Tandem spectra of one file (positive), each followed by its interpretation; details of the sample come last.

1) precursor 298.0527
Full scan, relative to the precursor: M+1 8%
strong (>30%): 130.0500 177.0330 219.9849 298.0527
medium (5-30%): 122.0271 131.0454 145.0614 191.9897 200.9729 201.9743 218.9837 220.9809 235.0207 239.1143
Likely Cystinylglycine, NC(CSSCC(N)C(=O)NCC(=O)O)C(=O)O or a close isomer (C8H15N3O5S2, [M+H]+). Likely class: Carboxylic acids and derivatives. (p = 0.76). tR 10.5 min. Collision energy 30.
Assigned peaks: 122.0271: C3H8NO2S+; 130.0500: C5H8NO3+; 131.0454: C4H7N2O3+; 145.0614: C5H9N2O3+; 177.0330: C5H9N2O3S+; 191.9897: C4H6N3O2S2+; 201.9743: C5H4N3O2S2+ (C3H12O3 lost); 219.9849: C5H6N3O3S2+ (C3H10O2 lost); 235.0207: C7H11N2O3S2+ (CH5NO2 lost); 298.0527: precursor
Candidates for C8H15N3O5S2 [M+H]+, with the chance of each: Cystinylglycine, NC(CSSCC(N)C(=O)NCC(=O)O)C(=O)O: 0.76; NCC(=O)NC(CSSCC(N)C(=O)O)C(=O)O: 0.06; none of these: 0.18

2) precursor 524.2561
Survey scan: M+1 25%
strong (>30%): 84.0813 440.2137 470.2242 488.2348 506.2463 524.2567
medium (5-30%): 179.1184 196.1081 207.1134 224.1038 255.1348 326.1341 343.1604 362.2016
Ion C20H38N5O11+, likely [M+H]+ of C20H37N5O11; structure open. (p = 0.87). tR 11.0 min. Collision energy 30.
Assigned peaks: 84.0813: C5H10N+; 179.1184: C10H15N2O+; 196.1081: C9H14N3O2+; 207.1134: C11H15N2O2+; 224.1038: C10H14N3O3+; 255.1348: C12H19N2O4+; 343.1604: C13H27O10+; 470.2242: C20H32N5O8+ (3 H2O lost); 488.2348: C20H34N5O9+ (2 H2O lost); 506.2463: C20H36N5O10+ (H2O lost); 524.2567: precursor

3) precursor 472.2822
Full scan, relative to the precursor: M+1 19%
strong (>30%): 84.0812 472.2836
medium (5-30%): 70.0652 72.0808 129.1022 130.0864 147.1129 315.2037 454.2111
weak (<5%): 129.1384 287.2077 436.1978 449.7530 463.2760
Reads as multiply charged ion. This ion alone may not settle the call. (p = 0.90). tR 10.7 min. Collision energy 30.

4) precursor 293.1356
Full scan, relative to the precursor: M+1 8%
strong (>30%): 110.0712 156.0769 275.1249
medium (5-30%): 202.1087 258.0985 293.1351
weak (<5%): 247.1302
Likely His-his, NC(Cc1c[nH]cn1)C(=O)NC(Cc1c[nH]cn1)C(=O)O or a close isomer (C12H16N6O3, [M+H]+). Likely class: Carboxylic acids and derivatives. (p = 0.74). tR 10.7 min. Collision energy 30.
Assigned peaks: 110.0712: C5H8N3+; 156.0769: C6H10N3O2+; 202.1087: C10H12N5+ (C2H5NO3 lost); 247.1302: C11H15N6O+ (CH2O2 lost); 258.0985: C12H12N5O2+ (H2O + NH3 lost); 275.1249: C12H15N6O2+ (H2O lost); 293.1351: precursor
Candidates for C12H16N6O3 [M+H]+, with the chance of each: His-his, NC(Cc1c[nH]cn1)C(=O)NC(Cc1c[nH]cn1)C(=O)O: 0.74; none of these: 0.26

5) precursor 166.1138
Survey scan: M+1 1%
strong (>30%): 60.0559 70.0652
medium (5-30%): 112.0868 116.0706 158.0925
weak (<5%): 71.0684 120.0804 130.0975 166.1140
Not annotated. tR 11.0 min. Collision energy 30.

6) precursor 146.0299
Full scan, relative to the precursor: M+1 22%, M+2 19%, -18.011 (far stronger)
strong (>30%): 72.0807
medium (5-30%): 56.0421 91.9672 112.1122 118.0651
No annotation. tR 10.5 min. Collision energy 30.

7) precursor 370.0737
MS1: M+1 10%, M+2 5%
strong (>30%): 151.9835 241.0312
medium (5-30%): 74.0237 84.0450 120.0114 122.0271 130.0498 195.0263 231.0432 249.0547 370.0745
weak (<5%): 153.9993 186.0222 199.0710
[M+H]+ of C11H19N3O7S2; best candidate, uncertain: NC(CCC(=O)NC(CSSCC(N)C(=O)O)C(=O)O)C(=O)O. Likely class: Carboxylic acids and derivatives. (p = 0.61). tR 10.9 min. Collision energy 30.
Assigned peaks: 74.0237: C2H4NO2+; 84.0450: C4H6NO+; 120.0114: C3H6NO2S+; 122.0271: C3H8NO2S+; 130.0498: C5H8NO3+; 186.0222: C7H8NO3S+; 195.0263: C5H11N2O2S2+; 199.0710: C8H11N2O4+; 231.0432: C8H11N2O4S+; 241.0312: C6H13N2O4S2+; 249.0547: C8H13N2O5S+; 370.0745: precursor
Candidates for C11H19N3O7S2 [M+H]+, with the chance of each: NC(CCC(=O)NC(CSSCC(N)C(=O)O)C(=O)O)C(=O)O: 0.61; none of these: 0.39

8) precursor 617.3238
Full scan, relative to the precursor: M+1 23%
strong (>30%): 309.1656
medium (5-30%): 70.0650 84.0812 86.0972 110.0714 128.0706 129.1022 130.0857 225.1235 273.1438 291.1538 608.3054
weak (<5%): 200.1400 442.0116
[2M+H]+ of C12H24N2O7; best candidate, uncertain: fructosyl-lysine, NC(CCCCNCC(=O)C(O)C(O)C(O)CO)C(=O)O. This ion alone may not settle the call. (p = 0.66). tR 10.6 min. Collision energy 30.
Assigned peaks: 70.0650: C4H8N+; 84.0812: C5H10N+; 86.0972: C5H12N+; 110.0714: C5H8N3+; 128.0706: C6H10NO2+; 129.1022: C6H13N2O+; 130.0857: C6H12NO2+; 200.1400: C9H18N3O2+; 225.1235: C11H17N2O3+; 273.1438: C12H21N2O5+; 309.1656: C12H25N2O7+

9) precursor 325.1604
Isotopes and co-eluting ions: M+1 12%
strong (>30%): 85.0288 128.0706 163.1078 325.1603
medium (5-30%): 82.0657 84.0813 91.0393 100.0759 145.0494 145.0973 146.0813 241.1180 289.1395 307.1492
Likely 5-(beta-galactosyloxy)-lysine, NCC(CCC(N)C(=O)O)OC1OC(CO)C(O)C(O)C1O or a close isomer (C12H24N2O8, [M+H]+). Likely class: Fatty Acyls. (p = 0.71). tR 10.7 min. Collision energy 30.
Assigned peaks: 82.0657: C5H8N+; 84.0813: C5H10N+; 85.0288: C4H5O2+; 91.0393: C3H7O3+; 100.0759: C5H10NO+; 128.0706: C6H10NO2+; 145.0494: C6H9O4+; 145.0973: C6H13N2O2+; 146.0813: C6H12NO3+; 163.1078: C6H15N2O3+; 241.1180: C11H17N2O4+ (CH8O4 lost); 289.1395: C12H21N2O6+ (2 H2O lost); 325.1603: precursor
Candidates for C12H24N2O8 [M+H]+, with the chance of each: 5-(beta-galactosyloxy)-lysine, NCC(CCC(N)C(=O)O)OC1OC(CO)C(O)C(O)C1O: 0.71; Galactosylhydroxylysine, NCCCCC(C(=O)O)N(O)C1OC(CO)C(O)C(O)C1O: 0.04; none of these: 0.25

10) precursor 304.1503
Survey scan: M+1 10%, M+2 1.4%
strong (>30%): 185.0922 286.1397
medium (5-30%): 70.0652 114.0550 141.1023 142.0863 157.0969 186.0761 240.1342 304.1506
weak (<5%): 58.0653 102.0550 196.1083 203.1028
[M+H]+ of C12H21N3O6, probably Nicotianamine, NC(CCNC(CCN1CCC1C(=O)O)C(=O)O)C(=O)O. Likely class: Carboxylic acids and derivatives. (p = 0.76). tR 10.8 min. Collision energy 30.
Assigned peaks: 70.0652: C4H8N+; 114.0550: C5H8NO2+ (*CN1CCC1C(=O)O); 141.1023: C7H13N2O+; 142.0863: C7H12NO2+; 157.0969: C7H13N2O2+; 185.0922: C8H13N2O3+; 186.0761: C8H12NO4+ (*C(CCN1CCC1C(=O)O)C(=O)O); 196.1083: C9H14N3O2+; 240.1342: C11H18N3O3+ (CH2O2 + H2O lost); 286.1397: C12H20N3O5+ (H2O lost); 304.1506: precursor
Candidates for C12H21N3O6 [M+H]+, with the chance of each: Nicotianamine, NC(CCNC(CCN1CCC1C(=O)O)C(=O)O)C(=O)O: 0.76; none of these: 0.24

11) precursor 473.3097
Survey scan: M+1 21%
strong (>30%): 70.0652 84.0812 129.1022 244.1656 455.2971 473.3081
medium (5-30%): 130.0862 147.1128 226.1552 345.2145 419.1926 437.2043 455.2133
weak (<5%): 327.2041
Fragments with one fitting formula: 147.1128 C6H15N2O2+, 130.0862 C6H12NO2+, 129.1022 C6H13N2O+, 84.0812 C5H10N+, 70.0652 C4H8N+. Often a marker: 84.0812 (lysine or pipecolate immonium), 70.0652 (proline immonium); isomers are possible. Formula candidates: C24H42N4NaO4+ (score 0.14, explains 75%); C21H41N6O6+ (score 0.08, explains 83%). tR 11.0 min. Collision energy 30.

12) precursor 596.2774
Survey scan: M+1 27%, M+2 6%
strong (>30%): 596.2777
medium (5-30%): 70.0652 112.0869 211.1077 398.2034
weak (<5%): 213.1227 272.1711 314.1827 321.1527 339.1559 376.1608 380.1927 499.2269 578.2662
Ion C23H42N5O13+, likely [M+H]+ of C23H41N5O13; structure open. (p = 0.78). tR 10.9 min. Collision energy 30.
Assigned peaks: 70.0652: C4H8N+; 112.0869: C5H10N3+; 211.1077: C10H15N2O3+; 213.1227: C10H17N2O3+; 272.1711: C11H22N5O3+; 314.1827: C13H24N5O4+; 339.1559: C16H23N2O6+; 376.1608: C16H26NO9+; 380.1927: C16H30NO9+; 578.2662: C23H40N5O12+ (H2O lost); 596.2777: precursor

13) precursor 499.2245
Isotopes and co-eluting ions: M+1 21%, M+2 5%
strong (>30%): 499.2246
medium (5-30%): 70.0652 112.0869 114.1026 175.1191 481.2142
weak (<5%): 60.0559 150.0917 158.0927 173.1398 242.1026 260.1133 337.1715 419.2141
Ion formula probably C18H35N4O12+. (p = 0.53). tR 10.9 min. Collision energy 30.
Assigned peaks: 70.0652: C4H8N+; 112.0869: C5H10N3+; 114.1026: C5H12N3+; 150.0917: C9H12NO+; 158.0927: C6H12N3O2+; 173.1398: C7H17N4O+; 175.1191: C6H15N4O2+; 242.1026: C11H16NO5+; 260.1133: C11H18NO6+; 337.1715: C12H25N4O7+; 419.2141: C17H31N4O8+ (CH4O4 lost); 481.2142: C18H33N4O11+ (H2O lost); 499.2246: precursor
Candidates for C18H34N4O12 [M+H]+, with the chance of each: NC(N)=NCCCC(NCC1(O)OCC(O)C(OC2OC(CO)C(O)C(O)C2O)C1O)C(=O)O: 0.17; N2-Maltulosylarginine, N=C(N)NCCCC(NCC1(O)OCC(OC2OC(CO)C(O)C(O)C2O)C(O)C1O)C(=O)O: 0.04; none of these: 0.79

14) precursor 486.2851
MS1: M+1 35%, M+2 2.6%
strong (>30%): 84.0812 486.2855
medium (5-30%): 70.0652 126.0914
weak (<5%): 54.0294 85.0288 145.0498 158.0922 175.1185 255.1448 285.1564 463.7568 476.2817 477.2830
Fragments with one fitting formula: 126.0914 C7H12NO+, 85.0288 C4H5O2+, 84.0812 C5H10N+, 70.0652 C4H8N+. Often a marker: 84.0812 (lysine or pipecolate immonium), 70.0652 (proline immonium); isomers are possible. tR 10.9 min. Collision energy 30.

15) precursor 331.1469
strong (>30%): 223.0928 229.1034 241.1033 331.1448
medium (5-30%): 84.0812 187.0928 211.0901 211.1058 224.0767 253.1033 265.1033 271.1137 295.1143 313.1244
[M+Na]+ of C12H24N2O7; best candidate, uncertain: fructosyl-lysine, NC(CCCCNCC(=O)C(O)C(O)C(O)CO)C(=O)O. Likely class: Carboxylic acids and derivatives. This ion alone may not settle the call. (p = 0.58) The spectrum may be mixed. tR 10.6 min. Collision energy 30.
Assigned peaks: 84.0812: C5H10N+; 211.1058: C8H16N2NaO3+; 223.0928: C7H15N2O6+; 224.0767: C7H14NO7+; 229.1034: C6H17N2O7+; 241.1033: C7H17N2O7+ (C5H7Na lost); 253.1033: C8H17N2O7+ (C4H7Na lost); 265.1033: C9H17N2O7+ (C3H7Na lost); 331.1448: precursor

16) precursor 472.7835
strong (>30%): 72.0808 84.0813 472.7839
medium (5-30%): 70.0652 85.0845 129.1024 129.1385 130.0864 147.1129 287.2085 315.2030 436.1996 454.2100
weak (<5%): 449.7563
Fragments with one fitting formula: 147.1129 C6H15N2O2+, 130.0864 C6H12NO2+, 129.1385 C7H17N2+, 129.1024 C6H13N2O+, 84.0813 C5H10N+, 72.0808 C4H10N+, 70.0652 C4H8N+. Often a marker: 84.0813 (lysine or pipecolate immonium), 70.0652 (proline immonium); isomers are possible. The spectrum may be mixed. tR 10.7 min. Collision energy 30.

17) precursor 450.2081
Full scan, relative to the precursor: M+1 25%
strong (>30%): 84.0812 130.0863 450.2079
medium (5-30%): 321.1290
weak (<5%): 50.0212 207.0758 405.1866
Fragments with one fitting formula: 130.0863 C6H12NO2+, 84.0812 C5H10N+. Often a marker: 84.0812 (lysine or pipecolate immonium); isomers are possible. tR 11.0 min. Collision energy 30.

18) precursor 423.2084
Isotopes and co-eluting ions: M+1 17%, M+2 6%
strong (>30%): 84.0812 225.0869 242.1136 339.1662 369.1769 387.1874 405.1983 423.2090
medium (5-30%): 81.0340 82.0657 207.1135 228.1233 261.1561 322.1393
Ion C16H31N4O9+, likely [M+H]+ of C16H30N4O9; structure open. Likely class: Carboxylic acids and derivatives. (p = 0.89). tR 10.9 min. Collision energy 30.
Assigned peaks: 81.0340: C5H5O+; 82.0657: C5H8N+; 84.0812: C5H10N+; 207.1135: C11H15N2O2+; 225.0869: C10H13N2O4+; 228.1233: C11H18NO4+; 242.1136: C10H16N3O4+; 261.1561: C10H21N4O4+; 322.1393: C15H20N3O5+; 369.1769: C16H25N4O6+ (3 H2O lost); 387.1874: C16H27N4O7+ (2 H2O lost); 405.1983: C16H29N4O8+ (H2O lost); 423.2090: precursor
Candidates for C16H30N4O9 [M+H]+, with the chance of each: NC(=O)CC(NC(=O)C(N)CCCCNCC(=O)C(O)C(O)C(O)CO)C(=O)O (in silico): 0.17; none of these: 0.83

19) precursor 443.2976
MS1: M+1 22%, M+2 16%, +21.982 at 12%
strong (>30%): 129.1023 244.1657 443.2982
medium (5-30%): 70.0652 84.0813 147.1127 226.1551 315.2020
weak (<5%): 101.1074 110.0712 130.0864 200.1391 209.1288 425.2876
Tentatively CC(NC(=O)C(N)CCCCN)C(=O)N1CCCC1C(=O)NC(CCCCN)C(=O)O or a related isomer (C20H38N6O5, [M+H]+). Likely class: Polypeptides. (p = 0.61). tR 10.9 min. Collision energy 30.
Assigned peaks: 70.0652: C4H8N+; 84.0813: C5H10N+; 101.1074: C5H13N2+; 129.1023: C6H13N2O+; 130.0864: C6H12NO2+; 147.1127: C6H15N2O2+; 200.1391: C9H18N3O2+; 226.1551: C11H20N3O2+; 244.1657: C11H22N3O3+; 315.2020: C14H27N4O4+; 425.2876: C20H37N6O4+ (H2O lost); 443.2982: precursor
Candidates for C20H38N6O5 [M+H]+, with the chance of each: CC(NC(=O)C(N)CCCCN)C(=O)N1CCCC1C(=O)NC(CCCCN)C(=O)O: 0.61; none of these: 0.39

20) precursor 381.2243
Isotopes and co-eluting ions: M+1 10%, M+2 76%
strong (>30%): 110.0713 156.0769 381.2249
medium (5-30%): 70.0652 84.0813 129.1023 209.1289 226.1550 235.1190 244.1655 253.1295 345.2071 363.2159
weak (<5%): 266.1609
Tentatively NCCCCC(N)C(=O)N1CCCC1C(=O)NC(Cc1cnc[nH]1)C(=O)O or a related isomer (C17H28N6O4, [M+H]+). (p = 0.51). tR 10.8 min. Collision energy 30.
Assigned peaks: 70.0652: C4H8N+; 84.0813: C5H10N+; 110.0713: C5H8N3+; 129.1023: C6H13N2O+; 156.0769: C6H10N3O2+; 209.1289: C11H17N2O2+; 226.1550: C11H20N3O2+; 235.1190: C11H15N4O2+; 244.1655: C11H22N3O3+; 253.1295: C11H17N4O3+; 381.2249: precursor
Candidates for C17H28N6O4 [M+H]+, with the chance of each: NCCCCC(N)C(=O)N1CCCC1C(=O)NC(Cc1cnc[nH]1)C(=O)O: 0.15; NCCCCC(N)C(=O)NC(Cc1cnc[nH]1)C(=O)N1CCCC1C(=O)O: 0.04; none of these: 0.81

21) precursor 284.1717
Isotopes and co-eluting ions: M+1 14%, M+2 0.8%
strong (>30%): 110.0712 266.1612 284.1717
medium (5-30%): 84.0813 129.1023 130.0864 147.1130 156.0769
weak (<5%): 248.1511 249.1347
Tentatively Histidinyl-Lysine, NCCCCC(NC(=O)C(N)Cc1c[nH]cn1)C(=O)O or a related isomer (C12H21N5O3, [M+H]+). Likely class: Carboxylic acids and derivatives. (p = 0.51). tR 10.9 min. Collision energy 30.
Assigned peaks: 84.0813: C5H10N+; 110.0712: C5H8N3+; 129.1023: C6H13N2O+; 130.0864: C6H12NO2+; 147.1130: C6H15N2O2+; 156.0769: C6H10N3O2+; 248.1511: C12H18N5O+ (2 H2O lost); 266.1612: C12H20N5O2+ (H2O lost); 284.1717: precursor
Candidates for C12H21N5O3 [M+H]+, with the chance of each: Histidinyl-Lysine, NCCCCC(NC(=O)C(N)Cc1c[nH]cn1)C(=O)O: 0.33; lysylhistidine, NCCCCC(N)C(=O)NC(Cc1cnc[nH]1)C(=O)O: 0.14; none of these: 0.53

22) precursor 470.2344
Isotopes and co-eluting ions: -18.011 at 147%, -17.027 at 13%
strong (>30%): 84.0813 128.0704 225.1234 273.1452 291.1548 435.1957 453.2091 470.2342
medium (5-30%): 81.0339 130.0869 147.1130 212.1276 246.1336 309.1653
Precursor loses NH3 to 453.2091. Formula candidates: C18H36N3O11+ (score 0.90, explains 81%). Assuming C18H36N3O11+: peaks explained: 453.2091 C18H33N2O11+, 309.1653 C12H25N2O7+, 291.1548 C12H23N2O6+, 273.1452 C12H21N2O5+, 246.1336 C11H20NO5+, 225.1234 C11H17N2O3+, 212.1276 C11H18NO3+, 147.1130 C6H15N2O2+, 130.0869 C6H12NO2+, 128.0704 C6H10NO2+, 84.0813 C5H10N+, 81.0339 C5H5O+. tR 11.1 min. Collision energy 30.

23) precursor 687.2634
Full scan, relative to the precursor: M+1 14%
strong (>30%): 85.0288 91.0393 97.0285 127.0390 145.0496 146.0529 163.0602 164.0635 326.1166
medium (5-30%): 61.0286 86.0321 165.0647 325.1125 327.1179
Fragments with one fitting formula: 163.0602 C6H11O5+, 145.0496 C6H9O4+, 127.0390 C6H7O3+, 97.0285 C5H5O2+, 91.0393 C3H7O3+, 85.0288 C4H5O2+, 61.0286 C2H5O2+. Often a marker: 163.0602 (hexose oxonium); isomers are possible. tR 10.8 min. Collision energy 30.

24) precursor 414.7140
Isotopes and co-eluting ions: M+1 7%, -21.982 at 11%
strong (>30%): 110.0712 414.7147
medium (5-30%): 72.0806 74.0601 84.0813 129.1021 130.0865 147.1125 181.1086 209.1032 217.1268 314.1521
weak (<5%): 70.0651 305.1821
Fragments with one fitting formula: 147.1125 C6H15N2O2+, 130.0865 C6H12NO2+, 129.1021 C6H13N2O+, 110.0712 C5H8N3+, 84.0813 C5H10N+, 74.0601 C3H8NO+, 72.0806 C4H10N+. Often a marker: 110.0712 (histidine immonium), 84.0813 (lysine or pipecolate immonium); isomers are possible. tR 11.0 min. Collision energy 30.

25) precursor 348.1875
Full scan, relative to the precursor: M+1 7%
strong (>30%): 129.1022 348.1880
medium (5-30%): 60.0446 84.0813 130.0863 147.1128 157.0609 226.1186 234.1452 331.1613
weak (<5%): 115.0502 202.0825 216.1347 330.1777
Tentatively Ser-Asn-Lys, NCCCCC(NC(=O)C(CC(N)=O)NC(=O)C(N)CO)C(=O)O or a related isomer (C13H25N5O6, [M+H]+). Likely class: Polypeptides. (p = 0.51). tR 10.6 min. Collision energy 30.
Assigned peaks: 60.0446: C2H6NO+; 84.0813: C5H10N+; 115.0502: C4H7N2O2+; 129.1022: C6H13N2O+; 130.0863: C6H12NO2+; 147.1128: C6H15N2O2+; 157.0609: C6H9N2O3+; 202.0825: C7H12N3O4+; 216.1347: C9H18N3O3+; 226.1186: C10H16N3O3+; 234.1452: C9H20N3O4+; 330.1777: C13H24N5O5+ (H2O lost); 331.1613: C13H23N4O6+ (NH3 lost); 348.1880: precursor
Candidates for C13H25N5O6 [M+H]+, with the chance of each: asparagylseryllysine, NCCCCC(NC(=O)C(CO)NC(=O)C(N)CC(N)=O)C(=O)O: 0.08; Ser-Asn-Lys, NCCCCC(NC(=O)C(CC(N)=O)NC(=O)C(N)CO)C(=O)O: 0.05; none of these: 0.87

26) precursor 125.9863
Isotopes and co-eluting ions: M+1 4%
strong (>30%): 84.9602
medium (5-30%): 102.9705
Likely calcium adduct ion: CaC3H4NO2+. (p = 0.65). tR 11.1 min. Collision energy 30.

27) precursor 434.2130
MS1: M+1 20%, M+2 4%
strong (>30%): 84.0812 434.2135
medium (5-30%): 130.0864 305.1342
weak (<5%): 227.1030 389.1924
Formula candidates: C18H32N3O9+ (score 0.78, explains 89%). Top candidate: [M+H]+ of C18H31N3O9. Assuming C18H32N3O9+: fragments: 389.1924 C17H29N2O8+, 305.1342 C12H21N2O7+, 130.0864 C6H12NO2+, 84.0812 C5H10N+. tR 10.8 min. Collision energy 30.

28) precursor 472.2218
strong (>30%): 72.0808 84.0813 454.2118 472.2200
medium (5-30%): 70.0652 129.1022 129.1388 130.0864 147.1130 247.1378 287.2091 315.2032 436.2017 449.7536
Ion C18H35N2O12+, likely [M+H]+ of C18H34N2O12; structure open. The selected precursor is its M+1 isotope peak. (p = 0.86) The spectrum may be mixed. tR 10.8 min. Collision energy 30.

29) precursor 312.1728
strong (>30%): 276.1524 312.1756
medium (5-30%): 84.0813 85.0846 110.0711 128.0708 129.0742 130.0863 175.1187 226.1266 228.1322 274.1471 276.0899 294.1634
Precursor loses H2O to 294.1634, 2 H2O to 276.1524. Fragments with one fitting formula: 130.0863 C6H12NO2+, 128.0708 C6H10NO2+, 110.0711 C5H8N3+, 84.0813 C5H10N+. Often a marker: 110.0711 (histidine immonium), 84.0813 (lysine or pipecolate immonium); isomers are possible. tR 10.6 min. Collision energy 30.

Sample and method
Mass spectrometer: Thermo Q Exactive HF hybrid Orbitrap
Run type: pooled QC
This injection: material: Feces; chromatography: HILIC; XBridge BEH Amide (100 x 2.1mm,2.5um)
Dataset: Short-term alterations in dietary amino acids override host genetic susceptibility and reveal mechanisms of Salmonella Typhimurium small intestine colonization
